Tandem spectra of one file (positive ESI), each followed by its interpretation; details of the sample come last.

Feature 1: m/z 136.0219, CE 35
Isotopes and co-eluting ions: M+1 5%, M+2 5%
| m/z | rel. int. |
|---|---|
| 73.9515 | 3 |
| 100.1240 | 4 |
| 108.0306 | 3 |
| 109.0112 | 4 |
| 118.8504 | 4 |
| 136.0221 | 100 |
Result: Best ion formula, uncertain: C7H6NS+. RT 19.8 min.

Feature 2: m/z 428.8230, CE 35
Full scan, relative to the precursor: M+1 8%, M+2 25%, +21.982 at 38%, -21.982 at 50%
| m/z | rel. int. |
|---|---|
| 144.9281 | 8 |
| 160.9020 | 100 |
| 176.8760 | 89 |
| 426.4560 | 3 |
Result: Reads as inorganic or metal-containing ion. (p = 0.80). RT 16.4 min.

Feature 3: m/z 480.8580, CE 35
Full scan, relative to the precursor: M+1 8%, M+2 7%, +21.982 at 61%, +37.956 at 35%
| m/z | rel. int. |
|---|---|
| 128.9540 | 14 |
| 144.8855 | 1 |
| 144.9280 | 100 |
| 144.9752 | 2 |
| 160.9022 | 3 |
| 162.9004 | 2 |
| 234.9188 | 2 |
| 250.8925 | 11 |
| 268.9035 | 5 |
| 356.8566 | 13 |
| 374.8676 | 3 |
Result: Reads as inorganic or metal-containing ion. (p = 0.80). RT 16.2 min.

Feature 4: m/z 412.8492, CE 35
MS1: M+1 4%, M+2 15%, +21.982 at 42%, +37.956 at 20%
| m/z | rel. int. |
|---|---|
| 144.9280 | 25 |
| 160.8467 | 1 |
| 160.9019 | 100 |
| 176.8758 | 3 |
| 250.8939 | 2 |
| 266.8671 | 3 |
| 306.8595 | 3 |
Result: Reads as inorganic or metal-containing ion. (p = 0.80). RT 16.3 min.

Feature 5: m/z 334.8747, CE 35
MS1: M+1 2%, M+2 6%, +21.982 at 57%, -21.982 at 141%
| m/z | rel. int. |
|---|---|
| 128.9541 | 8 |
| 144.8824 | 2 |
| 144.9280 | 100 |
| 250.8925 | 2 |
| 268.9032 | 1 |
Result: Reads as inorganic or metal-containing ion. (p = 0.80). RT 16.1 min.

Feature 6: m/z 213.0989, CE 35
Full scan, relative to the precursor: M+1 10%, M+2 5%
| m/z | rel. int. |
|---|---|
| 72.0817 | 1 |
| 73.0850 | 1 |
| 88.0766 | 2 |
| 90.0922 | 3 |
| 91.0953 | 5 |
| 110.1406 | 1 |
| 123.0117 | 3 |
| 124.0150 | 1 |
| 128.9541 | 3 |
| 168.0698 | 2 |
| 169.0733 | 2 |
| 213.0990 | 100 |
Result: Ion formula C7H18NO4S+; adduct and structure open. The selected precursor is its M+1 isotope peak. RT 18.7 min.

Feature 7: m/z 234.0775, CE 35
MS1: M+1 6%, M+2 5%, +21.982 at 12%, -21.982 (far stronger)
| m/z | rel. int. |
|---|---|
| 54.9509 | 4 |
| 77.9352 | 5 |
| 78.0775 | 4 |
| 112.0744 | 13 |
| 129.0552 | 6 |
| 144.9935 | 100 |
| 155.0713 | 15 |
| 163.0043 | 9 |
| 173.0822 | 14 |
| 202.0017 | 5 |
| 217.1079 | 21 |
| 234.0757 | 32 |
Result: Tentatively C[N+](C)(CCO)CCCS(=O)(=O)[O-] (C7H17NO4S, [M+Na]+). Class: Organic sulfonic acids and derivatives. (p = 0.58). RT 19.0 min.
Chance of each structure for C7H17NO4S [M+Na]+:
- C[N+](C)(CCO)CCCS(=O)(=O)[O-] 0.58
- none of these 0.42
Assigned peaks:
- 234.0757: C7H17NNaO4S+ precursor
- 163.0043: C3H8NaO4S+ (loss of C4H9N)
- 144.9935: C3H6NaO3S+ (loss of C4H11NO)
- 129.0552: C6H9O3+ (loss of CH8NNaOS)
- 112.0744: C4H11NNaO+ (loss of C3H6O3S)

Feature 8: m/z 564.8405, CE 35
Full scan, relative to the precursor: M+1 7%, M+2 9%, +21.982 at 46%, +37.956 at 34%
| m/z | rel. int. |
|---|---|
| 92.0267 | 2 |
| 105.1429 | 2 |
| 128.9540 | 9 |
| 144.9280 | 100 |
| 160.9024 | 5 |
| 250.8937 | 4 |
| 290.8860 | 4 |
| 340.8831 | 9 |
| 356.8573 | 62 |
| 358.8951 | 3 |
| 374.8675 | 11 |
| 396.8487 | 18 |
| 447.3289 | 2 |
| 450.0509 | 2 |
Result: Reads as inorganic or metal-containing ion. (p = 0.80). RT 16.2 min.

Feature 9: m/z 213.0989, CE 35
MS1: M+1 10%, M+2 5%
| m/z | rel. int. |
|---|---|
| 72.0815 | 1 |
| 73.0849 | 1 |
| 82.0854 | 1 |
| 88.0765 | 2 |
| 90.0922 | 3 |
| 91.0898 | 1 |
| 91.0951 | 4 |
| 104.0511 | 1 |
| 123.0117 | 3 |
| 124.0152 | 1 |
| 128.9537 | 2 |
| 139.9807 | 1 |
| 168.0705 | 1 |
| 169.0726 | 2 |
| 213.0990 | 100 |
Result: Ion formula C7H18NO4S+; adduct and structure open. The selected precursor is its M+1 isotope peak. RT 19.2 min.

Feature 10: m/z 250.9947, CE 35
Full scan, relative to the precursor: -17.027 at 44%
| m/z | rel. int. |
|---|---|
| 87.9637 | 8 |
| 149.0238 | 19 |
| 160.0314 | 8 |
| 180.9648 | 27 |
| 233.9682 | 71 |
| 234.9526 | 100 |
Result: Reads as inorganic or metal-containing ion. (p = 0.80). RT 20.4 min.

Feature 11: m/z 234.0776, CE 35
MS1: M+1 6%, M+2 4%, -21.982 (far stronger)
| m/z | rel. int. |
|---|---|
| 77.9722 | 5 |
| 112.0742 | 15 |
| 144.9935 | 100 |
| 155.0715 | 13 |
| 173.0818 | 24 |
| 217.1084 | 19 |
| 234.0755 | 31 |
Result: Tentatively C[N+](C)(CCO)CCCS(=O)(=O)[O-] (C7H17NO4S, [M+Na]+). Class: Organic sulfonic acids and derivatives. (p = 0.59). RT 16.6 min.
Chance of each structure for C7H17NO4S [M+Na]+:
- C[N+](C)(CCO)CCCS(=O)(=O)[O-] 0.59
- none of these 0.41
Assigned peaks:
- 144.9935: C3H6NaO3S+ (loss of C4H11NO)
- 112.0742: C4H11NNaO+ (loss of C3H6O3S)

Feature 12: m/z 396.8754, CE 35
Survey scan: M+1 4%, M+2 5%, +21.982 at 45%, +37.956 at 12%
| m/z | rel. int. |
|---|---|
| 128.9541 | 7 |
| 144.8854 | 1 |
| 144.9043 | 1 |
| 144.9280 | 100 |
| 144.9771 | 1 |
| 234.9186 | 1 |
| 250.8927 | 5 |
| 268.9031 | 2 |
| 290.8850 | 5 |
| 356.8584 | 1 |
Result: Reads as inorganic or metal-containing ion. (p = 0.80). RT 16.1 min.

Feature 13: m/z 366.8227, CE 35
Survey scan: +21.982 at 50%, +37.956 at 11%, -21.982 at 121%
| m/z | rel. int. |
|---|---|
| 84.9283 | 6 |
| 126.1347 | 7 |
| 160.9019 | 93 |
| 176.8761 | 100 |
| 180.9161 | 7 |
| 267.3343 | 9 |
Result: Reads as inorganic or metal-containing ion. (p = 0.65). RT 16.5 min.

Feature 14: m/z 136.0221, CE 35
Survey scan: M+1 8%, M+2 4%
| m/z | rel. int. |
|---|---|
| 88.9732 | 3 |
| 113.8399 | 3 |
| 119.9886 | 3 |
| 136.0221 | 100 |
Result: Best ion formula, uncertain: C7H6NS+. RT 17.2 min.

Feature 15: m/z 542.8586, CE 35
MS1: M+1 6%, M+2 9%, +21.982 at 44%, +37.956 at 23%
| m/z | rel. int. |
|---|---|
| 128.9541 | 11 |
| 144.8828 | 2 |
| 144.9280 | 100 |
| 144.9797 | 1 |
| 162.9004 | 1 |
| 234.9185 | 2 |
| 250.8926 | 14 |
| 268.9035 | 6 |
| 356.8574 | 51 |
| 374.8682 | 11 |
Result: Reads as inorganic or metal-containing ion. (p = 0.80). RT 16.1 min.

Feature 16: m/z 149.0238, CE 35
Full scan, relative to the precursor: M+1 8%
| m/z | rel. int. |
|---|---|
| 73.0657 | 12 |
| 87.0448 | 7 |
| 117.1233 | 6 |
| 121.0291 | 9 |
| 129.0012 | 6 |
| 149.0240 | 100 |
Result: Best ion formula, uncertain: C8H5O3+. RT 17.1 min.

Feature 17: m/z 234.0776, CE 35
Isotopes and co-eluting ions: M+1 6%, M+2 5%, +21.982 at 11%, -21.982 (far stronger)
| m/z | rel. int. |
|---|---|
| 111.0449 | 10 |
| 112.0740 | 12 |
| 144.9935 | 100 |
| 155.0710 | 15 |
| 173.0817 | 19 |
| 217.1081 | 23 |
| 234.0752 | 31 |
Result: Tentatively C[N+](C)(CCO)CCCS(=O)(=O)[O-] (C7H17NO4S, [M+Na]+). Class: Organic sulfonic acids and derivatives. (p = 0.59). RT 19.8 min.
Chance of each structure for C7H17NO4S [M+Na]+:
- C[N+](C)(CCO)CCCS(=O)(=O)[O-] 0.59
- none of these 0.41
Assigned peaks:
- 144.9935: C3H6NaO3S+ (loss of C4H11NO)
- 112.0740: C4H11NNaO+ (loss of C3H6O3S)
- 111.0449: C6H7O2+ (loss of CH10NNaO2S)

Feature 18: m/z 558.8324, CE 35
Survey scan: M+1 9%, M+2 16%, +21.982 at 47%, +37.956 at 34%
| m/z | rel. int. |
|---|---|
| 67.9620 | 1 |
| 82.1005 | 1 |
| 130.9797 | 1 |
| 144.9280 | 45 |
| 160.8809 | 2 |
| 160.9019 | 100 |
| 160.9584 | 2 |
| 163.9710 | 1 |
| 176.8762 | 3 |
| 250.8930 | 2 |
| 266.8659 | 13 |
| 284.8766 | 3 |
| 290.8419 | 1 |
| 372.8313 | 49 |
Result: Reads as inorganic or metal-containing ion. (p = 0.80). RT 16.2 min.

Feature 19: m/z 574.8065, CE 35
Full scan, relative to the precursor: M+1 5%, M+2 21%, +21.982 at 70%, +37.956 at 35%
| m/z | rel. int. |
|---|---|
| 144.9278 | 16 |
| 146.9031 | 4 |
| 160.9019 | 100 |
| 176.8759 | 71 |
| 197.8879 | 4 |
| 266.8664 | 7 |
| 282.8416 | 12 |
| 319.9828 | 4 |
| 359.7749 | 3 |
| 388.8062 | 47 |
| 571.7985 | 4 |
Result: Reads as inorganic or metal-containing ion. (p = 0.80). RT 16.4 min.

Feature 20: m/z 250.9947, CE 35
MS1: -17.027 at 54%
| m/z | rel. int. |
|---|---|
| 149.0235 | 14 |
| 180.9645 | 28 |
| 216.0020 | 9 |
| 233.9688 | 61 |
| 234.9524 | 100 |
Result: Reads as inorganic or metal-containing ion. (p = 0.80). RT 19.8 min.

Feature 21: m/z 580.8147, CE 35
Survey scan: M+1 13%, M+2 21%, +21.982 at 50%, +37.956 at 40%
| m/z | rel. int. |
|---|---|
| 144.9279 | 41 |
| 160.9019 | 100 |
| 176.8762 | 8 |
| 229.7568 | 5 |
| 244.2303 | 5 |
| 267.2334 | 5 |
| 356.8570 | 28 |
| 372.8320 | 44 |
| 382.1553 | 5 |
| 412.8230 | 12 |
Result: Reads as inorganic or metal-containing ion. (p = 0.80). RT 16.4 min.

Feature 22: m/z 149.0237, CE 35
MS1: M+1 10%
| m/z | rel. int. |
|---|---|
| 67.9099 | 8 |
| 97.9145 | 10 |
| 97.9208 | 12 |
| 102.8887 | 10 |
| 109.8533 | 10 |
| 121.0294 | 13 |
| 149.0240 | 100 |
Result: Best ion formula, uncertain: C8H5O3+. RT 16.5 min.

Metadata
Sample origin: Mus musculus
Mass spectrometer: Thermo Q Exactive Orbitrap
Run details: material: fetal heart; time: embryonic day 10; health: diabetic pregnancy (hyperglycemic); genotype: Akita diabetic dam; treatment: 13C-glucose infusion of dam for 3 hours; chromatography: HILIC; SeQuant ZIC-HILIC (150 x 2.1mm,5um)
Data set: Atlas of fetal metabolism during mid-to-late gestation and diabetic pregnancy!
